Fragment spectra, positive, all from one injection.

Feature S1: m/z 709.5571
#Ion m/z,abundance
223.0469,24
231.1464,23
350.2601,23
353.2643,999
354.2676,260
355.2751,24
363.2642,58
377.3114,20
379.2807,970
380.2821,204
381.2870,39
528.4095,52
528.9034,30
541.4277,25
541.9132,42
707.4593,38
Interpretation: Ion formula probably C42H77O8+. This ion alone may not settle the call. Estimated probability 0.51. Elutes at 576 s.
Fragment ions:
  379.2807: C23H39O4+
  363.2642: C26H35O+
  353.2643: C21H37O4+

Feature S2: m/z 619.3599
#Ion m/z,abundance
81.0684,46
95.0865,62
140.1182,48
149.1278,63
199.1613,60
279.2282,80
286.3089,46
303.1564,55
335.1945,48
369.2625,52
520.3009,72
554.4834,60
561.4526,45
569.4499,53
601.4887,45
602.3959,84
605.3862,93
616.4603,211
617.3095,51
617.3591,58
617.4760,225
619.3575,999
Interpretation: Small ions: 95.0865 C7H11+. Elutes at 618 s.

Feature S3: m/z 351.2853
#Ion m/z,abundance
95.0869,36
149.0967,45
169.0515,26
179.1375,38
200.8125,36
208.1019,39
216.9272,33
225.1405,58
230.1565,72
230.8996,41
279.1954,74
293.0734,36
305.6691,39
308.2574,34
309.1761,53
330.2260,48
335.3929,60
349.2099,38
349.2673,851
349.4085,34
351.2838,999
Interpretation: Ion formula probably C20H40NaO3+. This ion alone may not settle the call. Elutes at 630 s.

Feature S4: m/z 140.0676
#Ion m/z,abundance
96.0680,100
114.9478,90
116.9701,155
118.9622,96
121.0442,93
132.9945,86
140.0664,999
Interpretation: Ion formula probably C5H11NNaO2+. This ion alone may not settle the call. Elutes at 634 s.

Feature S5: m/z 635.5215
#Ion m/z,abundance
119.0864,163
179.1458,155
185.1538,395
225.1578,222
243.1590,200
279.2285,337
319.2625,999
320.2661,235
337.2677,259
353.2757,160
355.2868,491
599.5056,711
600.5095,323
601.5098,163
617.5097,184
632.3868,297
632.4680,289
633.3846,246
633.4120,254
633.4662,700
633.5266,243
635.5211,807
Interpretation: Ion formula probably C39H71O6+. Elutes at 642 s.

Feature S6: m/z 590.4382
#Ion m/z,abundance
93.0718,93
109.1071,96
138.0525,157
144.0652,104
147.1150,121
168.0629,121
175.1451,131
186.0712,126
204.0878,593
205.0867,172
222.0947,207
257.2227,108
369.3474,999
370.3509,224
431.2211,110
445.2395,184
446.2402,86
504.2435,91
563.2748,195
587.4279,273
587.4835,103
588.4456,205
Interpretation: Ion formula probably C35H60NO6+. Elutes at 645 s.

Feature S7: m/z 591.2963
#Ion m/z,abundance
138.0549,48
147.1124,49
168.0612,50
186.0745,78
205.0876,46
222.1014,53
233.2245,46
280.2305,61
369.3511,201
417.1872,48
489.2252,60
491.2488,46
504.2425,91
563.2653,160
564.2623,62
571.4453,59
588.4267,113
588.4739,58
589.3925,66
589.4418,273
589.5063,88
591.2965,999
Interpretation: Neutral losses: C2H4 to 563.2653. Elutes at 648 s.

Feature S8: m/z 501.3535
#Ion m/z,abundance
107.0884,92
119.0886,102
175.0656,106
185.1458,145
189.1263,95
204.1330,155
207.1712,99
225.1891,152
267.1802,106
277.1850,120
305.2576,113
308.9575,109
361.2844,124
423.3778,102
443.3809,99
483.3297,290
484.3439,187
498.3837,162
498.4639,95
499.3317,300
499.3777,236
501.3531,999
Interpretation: Ion formula probably C31H49O5+. A better scan would help confirm this. Much of the strong signal is not assigned to this ion. Elutes at 656 s.

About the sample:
Species: Mus musculus
Mass spectrometer: maXis
This injection: strain: FVB; material: feces; extract: ethanol-water (9:1); method: reverse phase C18, ESI positive, maXis Impact HD; treatment: high-fat diet; time: 5 months; health: FVB, NASH driven HCC; antibiotics: none
Dataset: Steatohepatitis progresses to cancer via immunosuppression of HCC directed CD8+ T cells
